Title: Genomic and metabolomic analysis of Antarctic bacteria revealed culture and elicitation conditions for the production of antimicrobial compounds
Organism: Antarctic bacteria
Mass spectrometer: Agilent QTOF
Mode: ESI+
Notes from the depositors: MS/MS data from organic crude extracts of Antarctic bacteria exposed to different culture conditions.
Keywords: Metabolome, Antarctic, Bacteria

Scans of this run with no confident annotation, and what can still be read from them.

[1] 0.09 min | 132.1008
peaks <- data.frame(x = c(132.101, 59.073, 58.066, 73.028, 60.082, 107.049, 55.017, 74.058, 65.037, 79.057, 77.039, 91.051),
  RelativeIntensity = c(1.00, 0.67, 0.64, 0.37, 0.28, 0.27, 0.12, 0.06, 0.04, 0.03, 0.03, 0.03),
  assignment = c("precursor", NA, "C3H8N+ (loss of C3H6O2)", "C3H5O2+ (loss of C3H9N)", "C3H10N+ (loss of C3H4O2)", NA, "C3H3O+ (loss of C3H11NO)", NA, NA, NA, NA, NA))
Interpretation: C6H14NO2+; most likely C6H13NO2 as [M+H]+. No structure assigned. Estimated probability 0.90.
Candidates for C6H13NO2 [M+H]+, with the chance of each: Beta-alanine betaine, C[N+](C)(C)CCC(=O)[O-], p=0.56; something else, p=0.44

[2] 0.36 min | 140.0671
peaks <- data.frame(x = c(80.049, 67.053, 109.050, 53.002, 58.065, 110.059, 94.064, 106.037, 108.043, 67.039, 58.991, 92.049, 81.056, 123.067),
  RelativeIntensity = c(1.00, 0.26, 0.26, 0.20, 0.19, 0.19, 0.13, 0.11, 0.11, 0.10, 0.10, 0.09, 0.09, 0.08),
  assignment = c("C5H6N+ (loss of H5NaO2)", NA, NA, "C3HO+ (loss of C2H10NNaO)", "C3H8N+ (loss of C2H3NaO2)", NA, NA, NA, "C4H7NNaO+ (loss of CH4O)", NA, NA, NA, NA, NA))
Interpretation: C5H11NNaO2+; most likely C5H11NO2 as [M+Na]+. No structure assigned. This ion alone may not settle the call. Estimated probability 0.84.

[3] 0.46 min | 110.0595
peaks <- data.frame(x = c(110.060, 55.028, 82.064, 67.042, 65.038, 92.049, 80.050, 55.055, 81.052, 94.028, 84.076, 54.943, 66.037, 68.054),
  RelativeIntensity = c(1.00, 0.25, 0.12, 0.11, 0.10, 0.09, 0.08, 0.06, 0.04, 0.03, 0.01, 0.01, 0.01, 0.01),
  assignment = c("precursor", NA, "C5H8N+ (loss of CO)", NA, "C5H5+ (loss of CH3NO)", "C6H6N+ (loss of H2O)", "C5H6N+ (loss of CH2O)", "C4H7+ (loss of C2HNO)", NA, "C5H4NO+ (loss of CH4)", NA, NA, NA, NA))
Interpretation: C6H8NO+; most likely C6H7NO as [M+H]+. No structure assigned. Likely class: Pyridines and derivatives. Estimated probability 0.90.
Candidates for C6H7NO [M+H]+, with the chance of each: 3-Hydroxy-2-methylpyridine, Cc1ncccc1O, p=0.27; 6-Methyl-3-hydroxypyridine, Cc1ccc(O)cn1, p=0.04; something else, p=0.69

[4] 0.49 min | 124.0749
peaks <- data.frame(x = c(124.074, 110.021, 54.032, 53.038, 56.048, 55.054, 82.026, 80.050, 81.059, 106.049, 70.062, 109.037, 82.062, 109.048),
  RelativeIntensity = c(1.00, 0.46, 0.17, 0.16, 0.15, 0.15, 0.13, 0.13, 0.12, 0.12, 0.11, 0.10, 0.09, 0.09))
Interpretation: Ion formula C7H10NO+; adduct and structure open.

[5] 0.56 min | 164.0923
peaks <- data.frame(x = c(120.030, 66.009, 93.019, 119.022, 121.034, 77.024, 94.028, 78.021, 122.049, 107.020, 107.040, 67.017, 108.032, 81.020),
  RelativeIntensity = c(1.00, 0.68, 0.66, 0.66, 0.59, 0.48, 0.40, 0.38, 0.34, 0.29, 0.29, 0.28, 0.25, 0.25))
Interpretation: Ion formula probably C7H10N5+. This scan alone may not settle the call. Estimated probability 0.81.

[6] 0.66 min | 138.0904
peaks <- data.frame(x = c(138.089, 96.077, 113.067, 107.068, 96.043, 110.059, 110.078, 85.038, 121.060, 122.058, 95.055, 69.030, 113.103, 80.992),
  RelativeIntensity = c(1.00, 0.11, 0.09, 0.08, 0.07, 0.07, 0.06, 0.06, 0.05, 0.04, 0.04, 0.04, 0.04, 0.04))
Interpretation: Ion formula probably C8H12NO+.

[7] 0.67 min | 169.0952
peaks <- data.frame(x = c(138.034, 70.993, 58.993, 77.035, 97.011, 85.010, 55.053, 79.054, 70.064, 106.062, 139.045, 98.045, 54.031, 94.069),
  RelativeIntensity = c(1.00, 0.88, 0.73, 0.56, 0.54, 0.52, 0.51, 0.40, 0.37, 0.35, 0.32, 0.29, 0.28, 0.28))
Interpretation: Ion formula probably C8H13N2O2+. This scan alone may not settle the call. Some main peaks are unassigned, so the spectrum may be mixed.

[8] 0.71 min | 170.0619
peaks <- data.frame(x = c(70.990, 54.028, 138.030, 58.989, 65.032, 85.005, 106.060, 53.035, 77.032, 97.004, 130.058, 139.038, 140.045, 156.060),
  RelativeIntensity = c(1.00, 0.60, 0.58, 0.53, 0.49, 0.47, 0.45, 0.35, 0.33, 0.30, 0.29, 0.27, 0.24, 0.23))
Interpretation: Ion formula C8H12NOS+; adduct and structure open. This scan alone may not settle the call. Some main peaks are unassigned, so the spectrum may be mixed.

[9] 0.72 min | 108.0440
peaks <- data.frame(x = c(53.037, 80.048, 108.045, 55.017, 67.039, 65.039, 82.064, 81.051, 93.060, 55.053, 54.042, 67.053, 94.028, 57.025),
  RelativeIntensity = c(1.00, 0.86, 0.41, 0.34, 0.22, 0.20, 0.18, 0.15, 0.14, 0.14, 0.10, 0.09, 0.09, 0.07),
  assignment = c("C4H5+ (loss of C2HNO)", "C5H6N+ (loss of CO)", "precursor", "C3H3O+ (loss of C3H3N)", NA, "C5H5+ (loss of HNCO)", NA, NA, NA, NA, NA, NA, "C5H4NO+ (loss of CH2)", NA))
Interpretation: C6H6NO+; most likely C6H5NO as [M+H]+. No structure assigned. This scan alone may not settle the call. Estimated probability 0.86.
Candidates for C6H5NO [M+H]+, with the chance of each: Nitrosobenzene, O=Nc1ccccc1, p=0.09; Pyridine-3-carbaldehyde, O=Cc1cccnc1, p=0.04; something else, p=0.87

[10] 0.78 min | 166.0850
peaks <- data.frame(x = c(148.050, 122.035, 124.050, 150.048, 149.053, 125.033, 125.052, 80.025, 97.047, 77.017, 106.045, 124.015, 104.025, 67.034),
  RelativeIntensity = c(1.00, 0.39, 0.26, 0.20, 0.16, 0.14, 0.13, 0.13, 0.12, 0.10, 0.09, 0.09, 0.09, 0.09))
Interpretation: Ion formula probably C9H12NO2+. Estimated probability 0.86.

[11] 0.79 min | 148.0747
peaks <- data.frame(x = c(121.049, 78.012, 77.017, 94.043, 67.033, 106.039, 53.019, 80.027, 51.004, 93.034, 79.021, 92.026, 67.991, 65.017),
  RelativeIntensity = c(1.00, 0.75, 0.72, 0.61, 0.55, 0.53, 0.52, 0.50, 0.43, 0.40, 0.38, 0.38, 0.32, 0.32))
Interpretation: Ion formula probably C9H10NO+. Some main peaks are unassigned, so the spectrum may be mixed.

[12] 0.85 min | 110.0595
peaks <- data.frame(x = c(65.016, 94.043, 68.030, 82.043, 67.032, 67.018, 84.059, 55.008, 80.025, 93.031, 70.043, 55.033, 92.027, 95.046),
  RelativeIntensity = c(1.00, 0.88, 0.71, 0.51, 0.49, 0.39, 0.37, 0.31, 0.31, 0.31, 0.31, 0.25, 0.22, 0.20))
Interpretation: Ion formula probably C6H8NO+.

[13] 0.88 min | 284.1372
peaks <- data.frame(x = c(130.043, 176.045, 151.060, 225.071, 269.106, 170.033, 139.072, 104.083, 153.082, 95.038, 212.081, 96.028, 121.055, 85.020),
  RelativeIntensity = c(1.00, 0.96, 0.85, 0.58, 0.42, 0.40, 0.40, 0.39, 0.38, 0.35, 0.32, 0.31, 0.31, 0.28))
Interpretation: Ion formula probably C16H18N3O2+. This scan alone may not settle the call.

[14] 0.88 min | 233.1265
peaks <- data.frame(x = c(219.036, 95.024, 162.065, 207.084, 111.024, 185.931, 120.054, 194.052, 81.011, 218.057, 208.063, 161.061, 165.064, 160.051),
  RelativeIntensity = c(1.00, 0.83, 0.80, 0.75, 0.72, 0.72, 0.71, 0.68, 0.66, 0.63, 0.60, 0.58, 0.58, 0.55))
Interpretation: Mass differences fit C5H8 to 165.064.

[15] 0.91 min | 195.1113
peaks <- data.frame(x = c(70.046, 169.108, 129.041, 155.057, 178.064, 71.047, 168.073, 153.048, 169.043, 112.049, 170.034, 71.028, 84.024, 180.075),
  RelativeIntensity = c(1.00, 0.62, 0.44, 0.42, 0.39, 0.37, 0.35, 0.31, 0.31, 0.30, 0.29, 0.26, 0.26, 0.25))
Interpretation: Ion formula probably C10H15N2O2+. This scan alone may not settle the call.

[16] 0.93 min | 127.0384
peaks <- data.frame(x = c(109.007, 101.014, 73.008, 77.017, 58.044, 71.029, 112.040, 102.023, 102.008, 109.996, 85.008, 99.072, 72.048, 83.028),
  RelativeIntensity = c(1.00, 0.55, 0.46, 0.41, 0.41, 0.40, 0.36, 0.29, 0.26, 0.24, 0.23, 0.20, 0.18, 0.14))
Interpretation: Ion formula C6H7O3+; adduct and structure open. This scan alone may not settle the call.

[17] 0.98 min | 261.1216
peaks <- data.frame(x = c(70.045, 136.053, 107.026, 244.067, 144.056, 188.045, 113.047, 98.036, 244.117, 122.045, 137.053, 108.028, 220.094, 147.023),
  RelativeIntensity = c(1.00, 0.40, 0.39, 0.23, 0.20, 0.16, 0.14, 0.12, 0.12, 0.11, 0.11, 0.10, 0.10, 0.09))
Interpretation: Ion formula C14H17N2O3+; adduct and structure open. This scan alone may not settle the call. Some main peaks are unassigned, so the spectrum may be mixed.

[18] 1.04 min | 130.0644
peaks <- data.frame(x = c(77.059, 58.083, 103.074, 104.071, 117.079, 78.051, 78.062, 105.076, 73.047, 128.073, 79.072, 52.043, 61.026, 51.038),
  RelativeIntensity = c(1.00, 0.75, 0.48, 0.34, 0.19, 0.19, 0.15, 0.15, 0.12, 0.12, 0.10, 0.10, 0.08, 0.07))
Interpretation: Ion formula probably C9H8N+. This scan alone may not settle the call. Some main peaks are unassigned, so the spectrum may be mixed.

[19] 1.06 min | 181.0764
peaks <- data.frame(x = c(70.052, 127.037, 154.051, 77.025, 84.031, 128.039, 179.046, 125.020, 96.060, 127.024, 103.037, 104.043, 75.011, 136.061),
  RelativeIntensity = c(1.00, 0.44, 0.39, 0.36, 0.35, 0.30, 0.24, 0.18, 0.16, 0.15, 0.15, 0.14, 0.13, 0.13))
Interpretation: Ion formula C12H9N2+; adduct and structure open. This scan alone may not settle the call. Some main peaks are unassigned, so the spectrum may be mixed.

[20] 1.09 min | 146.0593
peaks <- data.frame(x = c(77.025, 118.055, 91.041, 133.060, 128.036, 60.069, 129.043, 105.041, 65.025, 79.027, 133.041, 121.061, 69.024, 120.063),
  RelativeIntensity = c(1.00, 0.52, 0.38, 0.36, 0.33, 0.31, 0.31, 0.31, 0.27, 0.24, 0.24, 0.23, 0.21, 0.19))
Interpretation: Ion formula probably C9H8NO+.

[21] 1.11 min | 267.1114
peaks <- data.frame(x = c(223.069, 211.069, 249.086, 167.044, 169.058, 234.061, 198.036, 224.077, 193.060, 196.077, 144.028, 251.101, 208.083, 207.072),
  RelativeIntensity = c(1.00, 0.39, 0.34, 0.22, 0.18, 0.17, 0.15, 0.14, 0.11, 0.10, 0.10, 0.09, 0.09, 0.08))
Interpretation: Ion formula probably C16H15N2O2+. This scan alone may not settle the call. Some main peaks are unassigned, so the spectrum may be mixed.

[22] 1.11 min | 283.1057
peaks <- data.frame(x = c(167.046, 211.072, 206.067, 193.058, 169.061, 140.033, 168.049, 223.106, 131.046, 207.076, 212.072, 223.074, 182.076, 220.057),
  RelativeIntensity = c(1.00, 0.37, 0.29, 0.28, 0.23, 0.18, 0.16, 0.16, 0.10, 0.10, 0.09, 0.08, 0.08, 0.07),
  assignment = c("C7H7N2O3+ (loss of C9H8)", NA, NA, NA, "C7H9N2O3+ (loss of C9H6)", "C6H6NO3+ (loss of C10H9N)", NA, NA, "C4H7N2O3+ (loss of C12H8)", "C10H11N2O3+ (loss of C6H4)", "C13H10NO2+ (loss of C3H5NO)", "C15H11O2+ (loss of CH4N2O)", NA, NA))
Interpretation: C16H15N2O3+; most likely C16H14N2O3 as [M+H]+. No structure assigned. This scan alone may not settle the call. Estimated probability 0.74.

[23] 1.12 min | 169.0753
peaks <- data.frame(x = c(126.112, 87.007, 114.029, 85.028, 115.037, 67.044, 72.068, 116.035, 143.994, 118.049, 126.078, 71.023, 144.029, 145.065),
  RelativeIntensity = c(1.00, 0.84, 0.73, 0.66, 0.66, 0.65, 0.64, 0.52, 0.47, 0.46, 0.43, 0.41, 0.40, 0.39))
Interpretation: Ion formula C11H9N2+; adduct and structure open. This scan alone may not settle the call. Some main peaks are unassigned, so the spectrum may be mixed.

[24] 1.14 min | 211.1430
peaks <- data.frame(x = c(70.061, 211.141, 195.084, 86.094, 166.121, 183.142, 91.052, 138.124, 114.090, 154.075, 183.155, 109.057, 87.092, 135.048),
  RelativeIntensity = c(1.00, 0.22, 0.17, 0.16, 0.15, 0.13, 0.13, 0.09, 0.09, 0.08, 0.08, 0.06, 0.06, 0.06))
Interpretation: Ion formula C11H19N2O2+; adduct and structure open. Some main peaks are unassigned, so the spectrum may be mixed.

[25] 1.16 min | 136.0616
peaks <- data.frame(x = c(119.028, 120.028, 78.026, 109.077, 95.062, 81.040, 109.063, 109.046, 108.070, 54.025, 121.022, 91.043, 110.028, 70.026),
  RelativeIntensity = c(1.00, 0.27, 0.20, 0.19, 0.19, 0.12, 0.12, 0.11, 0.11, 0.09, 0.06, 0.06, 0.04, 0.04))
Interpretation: Not annotated.

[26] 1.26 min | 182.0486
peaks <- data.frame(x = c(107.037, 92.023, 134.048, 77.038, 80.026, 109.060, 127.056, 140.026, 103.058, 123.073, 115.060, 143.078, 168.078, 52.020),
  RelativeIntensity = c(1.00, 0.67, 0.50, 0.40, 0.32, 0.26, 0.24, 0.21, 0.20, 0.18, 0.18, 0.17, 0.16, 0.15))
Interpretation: Ion formula probably C6H8N5S+. Some main peaks are unassigned, so the spectrum may be mixed.

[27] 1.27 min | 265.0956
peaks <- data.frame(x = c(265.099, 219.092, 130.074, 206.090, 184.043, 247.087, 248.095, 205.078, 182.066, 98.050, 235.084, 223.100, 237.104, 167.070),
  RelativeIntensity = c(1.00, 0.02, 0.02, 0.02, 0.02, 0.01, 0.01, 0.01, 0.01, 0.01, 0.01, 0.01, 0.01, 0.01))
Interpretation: Mass differences fit H2O to 247.087, CH2O to 235.084, CH2O2 to 219.092.

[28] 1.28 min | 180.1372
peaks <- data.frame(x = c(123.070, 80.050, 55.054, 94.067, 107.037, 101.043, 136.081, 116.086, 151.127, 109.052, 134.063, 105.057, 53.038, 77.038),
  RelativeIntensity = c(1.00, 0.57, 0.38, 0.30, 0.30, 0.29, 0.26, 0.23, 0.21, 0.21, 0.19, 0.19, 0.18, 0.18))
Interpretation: Ion formula probably C11H18NO+. Some main peaks are unassigned, so the spectrum may be mixed.

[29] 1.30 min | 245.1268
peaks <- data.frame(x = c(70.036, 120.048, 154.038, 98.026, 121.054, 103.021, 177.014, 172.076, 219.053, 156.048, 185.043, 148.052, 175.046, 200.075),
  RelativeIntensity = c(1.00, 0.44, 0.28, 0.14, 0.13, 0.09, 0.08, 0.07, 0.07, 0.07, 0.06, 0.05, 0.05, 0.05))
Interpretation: Ion formula probably C14H17N2O2+. This scan alone may not settle the call. Some main peaks are unassigned, so the spectrum may be mixed.
